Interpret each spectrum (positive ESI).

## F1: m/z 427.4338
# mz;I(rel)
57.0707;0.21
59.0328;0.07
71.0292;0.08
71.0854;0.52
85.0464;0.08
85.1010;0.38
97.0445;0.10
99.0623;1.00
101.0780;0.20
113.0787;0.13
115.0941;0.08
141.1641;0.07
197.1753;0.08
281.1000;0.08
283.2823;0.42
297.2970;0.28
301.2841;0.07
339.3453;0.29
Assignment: Unassigned. Elutes at 17.6 min.

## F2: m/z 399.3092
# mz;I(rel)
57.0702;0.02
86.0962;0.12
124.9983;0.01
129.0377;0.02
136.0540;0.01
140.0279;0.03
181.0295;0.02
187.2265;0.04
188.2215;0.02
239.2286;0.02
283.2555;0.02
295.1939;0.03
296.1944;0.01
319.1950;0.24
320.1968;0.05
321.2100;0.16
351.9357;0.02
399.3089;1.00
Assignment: No confident match or formula. Elutes at 17.7 min.

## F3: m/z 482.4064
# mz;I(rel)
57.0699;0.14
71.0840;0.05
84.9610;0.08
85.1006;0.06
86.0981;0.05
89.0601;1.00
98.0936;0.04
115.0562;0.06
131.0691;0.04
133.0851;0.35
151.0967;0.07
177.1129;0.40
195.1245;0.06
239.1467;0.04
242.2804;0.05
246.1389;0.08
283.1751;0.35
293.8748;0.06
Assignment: Likely formula C25H52O7 ([M+NH4]+, ion C25H56NO7+). Elutes at 17.7 min.
Structure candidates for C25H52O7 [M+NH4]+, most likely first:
CCCCCCCCCCCCCOCCOCCOCCOCCOCCOCCO, p=0.12
CCCCCCCCCCCC(C)OCCOCCOCCOCCOCCOCCO (in silico), p=0.06
CCCCCCCC(CCCCC)OCCOCCOCCOCCOCCOCCO, p=0.04
something else, p=0.78
Annotated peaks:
283.1751: C12H27O7+
195.1245: C8H19O5+
151.0967: C6H15O4+
85.1006: C6H13+
57.0699: C4H9+

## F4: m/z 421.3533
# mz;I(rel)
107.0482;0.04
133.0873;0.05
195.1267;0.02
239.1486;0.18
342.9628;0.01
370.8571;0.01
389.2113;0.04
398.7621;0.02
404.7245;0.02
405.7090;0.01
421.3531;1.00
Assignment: Tentative composition C23H49O6+. Class: Organooxygen compounds. Elutes at 17.8 min.
Structure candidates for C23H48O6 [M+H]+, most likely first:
CCCCCCCCCC(CCC)OCCOCCOCCOCCOCCO, p=0.27
CC(C)CC(C)CCCC(C)CCOCCOCCOCCOCCOCCO, p=0.09
2-[2-[2-[2-(2-tridecoxyethoxy)ethoxy]ethoxy]ethoxy]ethanol, CCCCCCCCCCCCCOCCOCCOCCOCCOCCO, p=0.09
CCC(CCCCCCOCCOCCOCCOCCOCCO)CC(C)C, p=0.08
CCCCCCCC(CCCCC)OCCOCCOCCOCCOCCO, p=0.04
something else, p=0.43
Annotated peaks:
421.3531: C23H49O6+ precursor
239.1486: C10H23O6+
107.0482: C7H7O+

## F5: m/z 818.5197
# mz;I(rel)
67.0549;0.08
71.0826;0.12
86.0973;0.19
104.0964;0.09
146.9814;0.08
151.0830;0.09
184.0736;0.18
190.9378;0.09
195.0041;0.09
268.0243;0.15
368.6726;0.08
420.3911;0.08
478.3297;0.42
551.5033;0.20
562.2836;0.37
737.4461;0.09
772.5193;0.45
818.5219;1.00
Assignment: Unassigned. Elutes at 17.8 min.

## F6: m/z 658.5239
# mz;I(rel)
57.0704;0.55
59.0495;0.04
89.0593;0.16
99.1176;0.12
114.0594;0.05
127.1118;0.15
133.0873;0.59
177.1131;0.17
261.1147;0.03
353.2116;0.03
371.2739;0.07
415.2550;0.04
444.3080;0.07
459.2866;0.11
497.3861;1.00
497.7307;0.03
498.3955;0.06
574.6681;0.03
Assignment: Tentative composition C37H72NO8+. This spectrum alone may not be enough to confirm it. Elutes at 17.8 min.
Structure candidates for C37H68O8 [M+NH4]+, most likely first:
CCCCC(CC)C(=O)OCC(COC(=O)C(CC)CCCC)(COC(=O)C(CC)CCCC)COC(=O)C(CC)CCCC, p=0.19
CCCC(CCC)C(=O)OCC(COC(=O)C(CCC)CCC)(COC(=O)C(CCC)CCC)COC(=O)C(CCC)CCC, p=0.06
something else, p=0.75
Annotated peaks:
497.3861: C29H53O6+
127.1118: C8H15O+
99.1176: C7H15+
57.0704: C4H9+

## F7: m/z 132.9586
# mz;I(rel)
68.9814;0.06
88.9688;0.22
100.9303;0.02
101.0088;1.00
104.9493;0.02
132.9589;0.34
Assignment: Reads as inorganic or metal-containing ion. This scan alone may not settle the call. Elutes at 17.9 min.

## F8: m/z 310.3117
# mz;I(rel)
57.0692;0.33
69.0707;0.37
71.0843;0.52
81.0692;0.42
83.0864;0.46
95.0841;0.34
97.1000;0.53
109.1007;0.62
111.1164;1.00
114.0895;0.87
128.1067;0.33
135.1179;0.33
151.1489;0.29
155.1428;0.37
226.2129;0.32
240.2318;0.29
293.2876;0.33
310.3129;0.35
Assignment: Likely formula C20H39NO ([M+H]+, ion C20H40NO+). Elutes at 17.9 min.
Annotated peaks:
310.3129: C20H40NO+ precursor
240.2318: C15H30NO+
155.1428: C10H19O+
151.1489: C11H19+
135.1179: C10H15+
128.1067: C7H14NO+
111.1164: C8H15+
109.1007: C8H13+
83.0864: C6H11+
81.0692: C6H9+
69.0707: C5H9+
57.0692: C4H9+

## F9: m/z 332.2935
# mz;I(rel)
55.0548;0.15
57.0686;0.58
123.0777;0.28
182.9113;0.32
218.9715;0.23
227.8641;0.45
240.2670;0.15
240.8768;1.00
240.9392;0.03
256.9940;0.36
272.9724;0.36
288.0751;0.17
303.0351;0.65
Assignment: Ion formula C20H39NNaO+; adduct and structure open. This ion alone may not settle the call. Some main peaks are unassigned, so the spectrum may be mixed. Elutes at 17.9 min.

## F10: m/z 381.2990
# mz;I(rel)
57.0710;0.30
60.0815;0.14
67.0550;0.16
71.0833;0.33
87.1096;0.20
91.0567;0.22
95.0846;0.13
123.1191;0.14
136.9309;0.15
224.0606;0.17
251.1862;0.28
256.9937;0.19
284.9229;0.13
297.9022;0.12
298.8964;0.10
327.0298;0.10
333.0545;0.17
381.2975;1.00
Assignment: Not annotated. Elutes at 17.9 min.

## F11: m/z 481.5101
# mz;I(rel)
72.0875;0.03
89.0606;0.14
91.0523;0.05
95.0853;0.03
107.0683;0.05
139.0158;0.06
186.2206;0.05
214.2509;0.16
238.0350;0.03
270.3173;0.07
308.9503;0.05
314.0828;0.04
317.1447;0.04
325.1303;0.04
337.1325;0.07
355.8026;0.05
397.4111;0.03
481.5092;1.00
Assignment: No annotation. Elutes at 17.9 min.

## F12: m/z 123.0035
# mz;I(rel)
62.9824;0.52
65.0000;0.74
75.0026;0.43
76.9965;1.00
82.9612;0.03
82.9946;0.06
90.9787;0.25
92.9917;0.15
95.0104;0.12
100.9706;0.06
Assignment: Mass differences fit CH2O to 92.9917, CH2O2 to 76.9965, C2H4O2 to 62.9824. Elutes at 17.9 min.

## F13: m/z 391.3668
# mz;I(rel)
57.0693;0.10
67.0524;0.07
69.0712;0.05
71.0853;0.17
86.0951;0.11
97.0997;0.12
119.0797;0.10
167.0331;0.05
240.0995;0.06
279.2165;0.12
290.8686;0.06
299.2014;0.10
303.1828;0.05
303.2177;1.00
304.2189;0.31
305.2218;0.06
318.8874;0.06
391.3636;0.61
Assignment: No confident match or formula. Elutes at 17.9 min.

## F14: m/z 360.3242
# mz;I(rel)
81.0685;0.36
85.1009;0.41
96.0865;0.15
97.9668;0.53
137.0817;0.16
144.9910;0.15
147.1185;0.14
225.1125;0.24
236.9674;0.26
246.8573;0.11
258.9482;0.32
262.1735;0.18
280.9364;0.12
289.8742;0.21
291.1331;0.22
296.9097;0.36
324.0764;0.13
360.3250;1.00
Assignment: Tentative composition C22H43NNaO+. This ion alone may not settle the call. Some main peaks are unassigned, so the spectrum may be mixed. Elutes at 18.0 min.

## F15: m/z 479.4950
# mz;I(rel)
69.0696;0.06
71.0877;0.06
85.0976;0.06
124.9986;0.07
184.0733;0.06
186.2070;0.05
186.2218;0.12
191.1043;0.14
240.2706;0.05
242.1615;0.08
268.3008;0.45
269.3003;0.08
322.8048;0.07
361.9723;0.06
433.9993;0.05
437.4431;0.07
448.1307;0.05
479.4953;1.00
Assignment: Tentative composition C31H63N2O+. This scan alone may not settle the call. Elutes at 18.0 min.

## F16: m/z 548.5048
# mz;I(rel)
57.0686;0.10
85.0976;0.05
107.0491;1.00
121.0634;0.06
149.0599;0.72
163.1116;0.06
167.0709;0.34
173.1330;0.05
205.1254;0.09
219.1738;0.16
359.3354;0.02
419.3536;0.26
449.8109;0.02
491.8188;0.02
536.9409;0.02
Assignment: [M+NH4]+ of C35H62O3; a weak lead is Irganox 1076, CCCCCCCCCCCCCCCCCCOC(=O)CCc1cc(C(C)(C)C)c(O)c(C(C)(C)C)c1 or something close to it. Class: Fatty Acyls. Elutes at 18.0 min.
Structure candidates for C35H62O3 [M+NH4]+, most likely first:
Irganox 1076, CCCCCCCCCCCCCCCCCCOC(=O)CCc1cc(C(C)(C)C)c(O)c(C(C)(C)C)c1, p=0.67
something else, p=0.33
Annotated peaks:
419.3536: C27H47O3+
219.1738: C15H23O+
173.1330: C13H17+
167.0709: C9H11O3+
163.1116: C11H15O+
149.0599: C9H9O2+
107.0491: C7H7O+

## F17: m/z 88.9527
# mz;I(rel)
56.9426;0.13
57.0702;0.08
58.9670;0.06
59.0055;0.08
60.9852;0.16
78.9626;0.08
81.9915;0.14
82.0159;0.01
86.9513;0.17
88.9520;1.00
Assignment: Reads as inorganic or metal-containing ion. Elutes at 18.0 min.

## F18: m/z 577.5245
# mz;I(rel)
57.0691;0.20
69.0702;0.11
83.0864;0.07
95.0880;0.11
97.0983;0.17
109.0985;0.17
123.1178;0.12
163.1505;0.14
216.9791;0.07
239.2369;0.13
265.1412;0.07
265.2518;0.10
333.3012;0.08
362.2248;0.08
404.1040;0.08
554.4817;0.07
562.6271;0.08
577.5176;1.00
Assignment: Tentative composition C37H69O4+. Elutes at 18.0 min.

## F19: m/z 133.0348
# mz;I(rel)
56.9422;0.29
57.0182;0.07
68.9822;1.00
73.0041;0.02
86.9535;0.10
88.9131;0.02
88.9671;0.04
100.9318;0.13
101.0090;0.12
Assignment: Likely magnesium adduct ion: MgC3H9O4+. Elutes at 18.1 min.

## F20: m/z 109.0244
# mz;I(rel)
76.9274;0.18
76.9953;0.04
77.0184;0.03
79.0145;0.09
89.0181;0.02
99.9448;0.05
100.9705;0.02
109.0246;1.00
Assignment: Mass differences fit HF to 89.0181, CH2O to 79.0145. Elutes at 18.1 min.

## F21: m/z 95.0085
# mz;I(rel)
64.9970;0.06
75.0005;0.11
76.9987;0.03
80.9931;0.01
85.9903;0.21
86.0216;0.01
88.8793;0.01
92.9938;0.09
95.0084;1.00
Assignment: Mass differences fit H2O to 76.9987, CH2O to 64.9970. Elutes at 18.1 min.

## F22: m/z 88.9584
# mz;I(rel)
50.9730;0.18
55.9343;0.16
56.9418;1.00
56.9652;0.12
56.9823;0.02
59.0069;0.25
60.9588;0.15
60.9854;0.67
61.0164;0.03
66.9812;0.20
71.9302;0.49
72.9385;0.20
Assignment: Reads as inorganic or metal-containing ion. Elutes at 18.2 min.

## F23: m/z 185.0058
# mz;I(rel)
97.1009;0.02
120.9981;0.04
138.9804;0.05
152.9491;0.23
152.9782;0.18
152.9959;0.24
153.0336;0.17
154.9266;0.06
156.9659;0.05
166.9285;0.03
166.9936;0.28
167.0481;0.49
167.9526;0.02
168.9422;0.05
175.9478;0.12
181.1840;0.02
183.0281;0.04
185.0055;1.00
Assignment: Tentative composition C5H6NaO6+. This scan alone may not settle the call. Elutes at 18.3 min.

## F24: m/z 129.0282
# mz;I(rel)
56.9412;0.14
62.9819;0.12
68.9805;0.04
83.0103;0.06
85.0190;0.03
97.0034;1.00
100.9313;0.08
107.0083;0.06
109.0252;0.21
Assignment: Reads as inorganic or metal-containing ion. This scan alone may not settle the call. Elutes at 18.3 min.

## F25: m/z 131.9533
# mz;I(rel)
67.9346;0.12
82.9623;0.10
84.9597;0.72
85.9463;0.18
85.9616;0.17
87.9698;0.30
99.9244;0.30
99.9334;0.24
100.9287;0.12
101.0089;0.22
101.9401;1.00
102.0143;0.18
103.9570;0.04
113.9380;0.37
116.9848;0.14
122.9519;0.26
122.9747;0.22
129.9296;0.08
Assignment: Reads as inorganic or metal-containing ion. Elutes at 18.3 min.

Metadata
Mass spectrometer: 6545 Q-TOF LC/MS
Sample metadata: run type: blank
Study: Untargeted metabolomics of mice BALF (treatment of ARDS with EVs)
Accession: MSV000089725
